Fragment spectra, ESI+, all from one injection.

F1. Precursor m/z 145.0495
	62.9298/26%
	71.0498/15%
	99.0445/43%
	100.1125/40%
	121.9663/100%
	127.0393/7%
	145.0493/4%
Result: Composition C6H9O4+; not identified further. May be an in-source fragment. Some main peaks are unassigned, so the spectrum may be mixed. tR 349 s.

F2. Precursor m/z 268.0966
	184.1121/7% <C13H14N+ (C3O3 lost)>
	212.1063/22% <C14H14NO+ (C2O2 lost)>
	217.8656/18%
	268.0968/100% <C16H14NO3+ precursor>
Result: Composition C16H14NO3+; not identified further. tR 351 s.
Chance of each structure for C16H15NO4 [M+H-H2O]+: Coumarin 343, O=C(O)c1cc2cc3c4c(c2oc1=O)CCCN4CCC3 (30%); something else (70%)

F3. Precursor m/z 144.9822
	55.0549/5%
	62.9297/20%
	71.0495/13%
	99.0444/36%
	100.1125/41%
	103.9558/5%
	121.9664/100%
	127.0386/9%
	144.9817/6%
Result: Reads as inorganic or metal-containing ion. This scan alone may not settle the call. tR 352 s.

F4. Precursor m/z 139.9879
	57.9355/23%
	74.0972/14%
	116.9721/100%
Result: Reads as inorganic or metal-containing ion. This scan alone may not settle the call. tR 353 s.

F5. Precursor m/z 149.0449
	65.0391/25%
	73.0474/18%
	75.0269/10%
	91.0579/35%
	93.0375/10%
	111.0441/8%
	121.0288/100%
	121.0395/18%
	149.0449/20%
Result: Low-mass fragments fit 121.0395 C6H5N2O+, 111.0441 C6H7O2+. Formula: undetermined. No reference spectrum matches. tR 353 s.

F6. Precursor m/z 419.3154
	57.0706/56% <C4H9+>
	71.0861/100% <C5H11+>
	85.1016/54% <C6H13+>
	149.0233/76% <C8H5O3+>
	224.0601/7%
	224.0814/7%
Result: Likely formula C26H42O4 ([M+H]+, ion C26H43O4+). tR 354 s.
Chance of each structure for C26H42O4 [M+H]+: Diisononyl phthalate, CC(C)CCCCCCOC(=O)c1ccccc1C(=O)OCCCCCCC(C)C (30%); Bis(3,5,5-trimethylhexyl) phthalate, CC(CCOC(=O)c1ccccc1C(=O)OCCC(C)CC(C)(C)C)CC(C)(C)C (5%); bis(2,4-dimethylheptyl) benzene-1,2-dicarboxylate, CCCC(C)CC(C)COC(=O)c1ccccc1C(=O)OCC(C)CC(C)CCC (3%); something else (62%)

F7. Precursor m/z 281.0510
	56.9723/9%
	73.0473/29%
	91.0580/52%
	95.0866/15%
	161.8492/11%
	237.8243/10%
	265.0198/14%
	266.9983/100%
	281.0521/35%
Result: Reads as siloxane background ion. tR 355 s.

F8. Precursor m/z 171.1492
	55.0550/10% <C4H7+ (C5H12N2O lost)>
	72.0450/83% <C3H6NO+ (C6H13N lost)>
	83.0861/20% <C6H11+ (C3H8N2O lost)>
	89.0714/100% <C3H9N2O+ (C6H10 lost)>
	100.1125/17% <C6H14N+ (C3H5NO lost)>
	171.1492/74% <C9H19N2O+ precursor>
Result: Likely formula C9H18N2O ([M+H]+, ion C9H19N2O+). tR 356 s.
Chance of each structure for C9H18N2O [M+H]+: 3-Cyclohexyl-1,1-dimethylurea, CN(C)C(=O)NC1CCCCC1 (28%); something else (72%)

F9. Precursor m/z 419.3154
	54.9788/5%
	57.0706/61% <C4H9+>
	71.0861/100% <C5H11+>
	85.1016/44% <C6H13+>
	99.9403/6%
	149.0232/97% <C8H5O3+>
Result: Likely formula C26H42O4 ([M+H]+, ion C26H43O4+). Class: Benzene and substituted derivatives. tR 359 s.
Chance of each structure for C26H42O4 [M+H]+: Diisononyl phthalate, CC(C)CCCCCCOC(=O)c1ccccc1C(=O)OCCCCCCC(C)C (30%); Bis(3,5,5-trimethylhexyl) phthalate, CC(CCOC(=O)c1ccccc1C(=O)OCCC(C)CC(C)(C)C)CC(C)(C)C (5%); bis(2,4-dimethylheptyl) benzene-1,2-dicarboxylate, CCCC(C)CC(C)COC(=O)c1ccccc1C(=O)OCC(C)CC(C)CCC (3%); something else (62%)

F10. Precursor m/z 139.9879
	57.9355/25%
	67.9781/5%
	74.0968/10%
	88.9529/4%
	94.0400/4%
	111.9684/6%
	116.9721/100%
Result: Reads as inorganic or metal-containing ion. tR 361 s.

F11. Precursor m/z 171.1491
	55.0549/11% <C4H7+ (C5H12N2O lost)>
	72.0450/92% <C3H6NO+ (C6H13N lost)>
	83.0860/25% <C6H11+ (C3H8N2O lost)>
	89.0714/100% <C3H9N2O+ (C6H10 lost)>
	100.1126/31% <C6H14N+ (C3H5NO lost)>
	171.1493/88% <C9H19N2O+ precursor>
Result: Likely formula C9H18N2O ([M+H]+, ion C9H19N2O+). tR 362 s.
Chance of each structure for C9H18N2O [M+H]+: 3-Cyclohexyl-1,1-dimethylurea, CN(C)C(=O)NC1CCCCC1 (28%); something else (72%)

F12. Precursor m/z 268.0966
	55.9891/3%
	184.1122/11% <C13H14N+ (C3O3 lost)>
	212.1068/22% <C14H14NO+ (C2O2 lost)>
	268.0968/100% <C16H14NO3+ precursor>
Result: Composition C16H14NO3+; not identified further. tR 362 s.
Chance of each structure for C16H15NO4 [M+H-H2O]+: Coumarin 343, O=C(O)c1cc2cc3c4c(c2oc1=O)CCCN4CCC3 (30%); something else (70%)

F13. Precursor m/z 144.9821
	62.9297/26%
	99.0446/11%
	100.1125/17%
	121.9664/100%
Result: Reads as inorganic or metal-containing ion. tR 363 s.

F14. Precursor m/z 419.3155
	54.0416/5%
	57.0706/59% <C4H9+>
	71.0862/100% <C5H11+>
	85.1016/44% <C6H13+>
	95.1111/5%
	149.0234/86% <C8H5O3+>
	218.8315/21%
	218.8607/6%
	224.2151/6%
Result: Likely formula C26H42O4 ([M+H]+, ion C26H43O4+). tR 365 s.
Chance of each structure for C26H42O4 [M+H]+: Diisononyl phthalate, CC(C)CCCCCCOC(=O)c1ccccc1C(=O)OCCCCCCC(C)C (30%); Bis(3,5,5-trimethylhexyl) phthalate, CC(CCOC(=O)c1ccccc1C(=O)OCCC(C)CC(C)(C)C)CC(C)(C)C (5%); bis(2,4-dimethylheptyl) benzene-1,2-dicarboxylate, CCCC(C)CC(C)COC(=O)c1ccccc1C(=O)OCC(C)CC(C)CCC (3%); something else (62%)

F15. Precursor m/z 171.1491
	55.0549/11% <C4H7+ (C5H12N2O lost)>
	72.0450/97% <C3H6NO+ (C6H13N lost)>
	83.0860/22% <C6H11+ (C3H8N2O lost)>
	89.0715/97% <C3H9N2O+ (C6H10 lost)>
	100.1125/31% <C6H14N+ (C3H5NO lost)>
	171.1492/100% <C9H19N2O+ precursor>
Result: Likely formula C9H18N2O ([M+H]+, ion C9H19N2O+). tR 367 s.
Chance of each structure for C9H18N2O [M+H]+: 3-Cyclohexyl-1,1-dimethylurea, CN(C)C(=O)NC1CCCCC1 (27%); something else (73%)

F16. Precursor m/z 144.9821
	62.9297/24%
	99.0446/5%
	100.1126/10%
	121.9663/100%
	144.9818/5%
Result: Reads as inorganic or metal-containing ion. tR 369 s.

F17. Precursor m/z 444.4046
	57.0707/10% <C4H9+>
	74.0970/100% <C4H12N+>
Result: Composition C26H54NO4+; not identified further. This scan alone may not settle the call. tR 388 s.
Chance of each structure for C26H53NO4 [M+H]+: (1-hydroxy-3-octadecoxypropan-2-yl) N-butylcarbamate, CCCCCCCCCCCCCCCCCCOCC(CO)OC(=O)NCCCC (12%); something else (88%)

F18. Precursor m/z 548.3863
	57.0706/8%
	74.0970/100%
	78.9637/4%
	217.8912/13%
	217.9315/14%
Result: Low-mass fragments fit 74.0970 C4H12N+. Formula candidates: C32H55NO4P+ 0.13. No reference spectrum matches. tR 398 s.

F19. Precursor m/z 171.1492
	55.0549/5% <C4H7+ (C5H12N2O lost)>
	72.0450/100% <C3H6NO+ (C6H13N lost)>
	83.0857/18% <C6H11+ (C3H8N2O lost)>
	89.0714/97% <C3H9N2O+ (C6H10 lost)>
	93.0575/6%
	100.1126/29% <C6H14N+ (C3H5NO lost)>
	171.1491/83% <C9H19N2O+ precursor>
Result: Likely formula C9H18N2O ([M+H]+, ion C9H19N2O+). tR 419 s.
Chance of each structure for C9H18N2O [M+H]+: 3-Cyclohexyl-1,1-dimethylurea, CN(C)C(=O)NC1CCCCC1 (28%); something else (72%)

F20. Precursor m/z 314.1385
	217.2373/4%
	220.1401/21%
	220.1642/7%
	240.1436/4%
	268.0964/100% <C16H14NO3+ (C2H6O lost)>
	286.1072/35% <C16H16NO4+ (C2H4 lost)>
Result: [M+H]+ of C18H19NO4, probably Coumarin 314, CCOC(=O)c1cc2cc3c4c(c2oc1=O)CCCN4CCC3. Class: Coumarins and derivatives. tR 429 s.
Chance of each structure for C18H19NO4 [M+H]+: Coumarin 314, CCOC(=O)c1cc2cc3c4c(c2oc1=O)CCCN4CCC3 (80%); CCOC(=O)C1=C(C)NC2=C(C(=O)OC2)C1c1ccccc1C (4%); something else (16%)

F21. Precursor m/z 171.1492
	55.0550/13% <C4H7+ (C5H12N2O lost)>
	72.0450/93% <C3H6NO+ (C6H13N lost)>
	83.0860/25% <C6H11+ (C3H8N2O lost)>
	83.9007/6%
	89.0715/96% <C3H9N2O+ (C6H10 lost)>
	98.9345/6%
	100.1125/30% <C6H14N+ (C3H5NO lost)>
	129.0271/6%
	159.0956/6%
	171.1492/100% <C9H19N2O+ precursor>
Result: Likely formula C9H18N2O ([M+H]+, ion C9H19N2O+). tR 435 s.
Chance of each structure for C9H18N2O [M+H]+: 3-Cyclohexyl-1,1-dimethylurea, CN(C)C(=O)NC1CCCCC1 (27%); something else (73%)

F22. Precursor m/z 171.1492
	55.0547/10% <C4H7+ (C5H12N2O lost)>
	70.0062/5%
	72.0451/77% <C3H6NO+ (C6H13N lost)>
	83.0864/26% <C6H11+ (C3H8N2O lost)>
	83.0908/5%
	89.0714/100% <C3H9N2O+ (C6H10 lost)>
	100.1121/25% <C6H14N+ (C3H5NO lost)>
	113.9244/5%
	171.1493/89% <C9H19N2O+ precursor>
Result: Likely formula C9H18N2O ([M+H]+, ion C9H19N2O+). tR 445 s.
Chance of each structure for C9H18N2O [M+H]+: 3-Cyclohexyl-1,1-dimethylurea, CN(C)C(=O)NC1CCCCC1 (28%); something else (72%)

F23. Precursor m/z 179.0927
	55.8982/4%
	56.0137/5% <C2H2NO+ (C6H9N3 lost)>
	95.0607/30% <C5H7N2+ (C3H4N2O lost)>
	97.0405/5% <C4H5N2O+ (C4H6N2 lost)>
	137.0822/100% <C6H9N4+ (C2H2O lost)>
	161.0812/4%
	179.0921/14% <C8H11N4O+ precursor>
Result: Likely formula C8H10N4O ([M+H]+, ion C8H11N4O+). tR 477 s.

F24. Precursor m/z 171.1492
	55.0548/9% <C4H7+ (C5H12N2O lost)>
	61.8969/4%
	63.9632/4%
	72.0450/89% <C3H6NO+ (C6H13N lost)>
	83.0862/25% <C6H11+ (C3H8N2O lost)>
	89.0715/95% <C3H9N2O+ (C6H10 lost)>
	100.1124/20% <C6H14N+ (C3H5NO lost)>
	171.1492/100% <C9H19N2O+ precursor>
Result: Likely formula C9H18N2O ([M+H]+, ion C9H19N2O+). tR 487 s.
Chance of each structure for C9H18N2O [M+H]+: 3-Cyclohexyl-1,1-dimethylurea, CN(C)C(=O)NC1CCCCC1 (28%); something else (72%)

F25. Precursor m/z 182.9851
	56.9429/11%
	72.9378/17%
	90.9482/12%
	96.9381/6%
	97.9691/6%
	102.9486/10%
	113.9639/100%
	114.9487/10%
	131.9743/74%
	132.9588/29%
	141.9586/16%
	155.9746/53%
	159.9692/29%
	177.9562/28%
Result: Reads as inorganic or metal-containing ion. tR 491 s.

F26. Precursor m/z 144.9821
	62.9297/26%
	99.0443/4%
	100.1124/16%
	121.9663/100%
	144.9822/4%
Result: Reads as inorganic or metal-containing ion. tR 491 s.

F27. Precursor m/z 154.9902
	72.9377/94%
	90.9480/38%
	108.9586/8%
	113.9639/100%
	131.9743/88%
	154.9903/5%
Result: Reads as inorganic or metal-containing ion. tR 492 s.

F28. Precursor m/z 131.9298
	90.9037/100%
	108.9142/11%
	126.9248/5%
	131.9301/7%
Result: Reads as inorganic or metal-containing ion. tR 494 s.

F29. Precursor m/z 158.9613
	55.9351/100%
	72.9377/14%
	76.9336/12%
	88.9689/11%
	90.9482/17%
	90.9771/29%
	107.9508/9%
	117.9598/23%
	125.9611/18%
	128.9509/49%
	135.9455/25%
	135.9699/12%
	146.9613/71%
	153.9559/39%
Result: Reads as inorganic or metal-containing ion. tR 496 s.

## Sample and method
Acquired on: Q Exactive HF
Preparation in this study: Cell pellets extracted with 80% methanol; supernatants extracted with ethyl acetate; dried. UHPLC C18 (Kinetex 50x1 mm), 5 min water/acetonitrile formic acid gradient, Q Exactive HF, positive HESI, DDA.
Run type: pooled QC
Method: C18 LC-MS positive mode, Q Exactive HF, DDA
Dataset: Botrytis-Bacillus - Interaction
Repository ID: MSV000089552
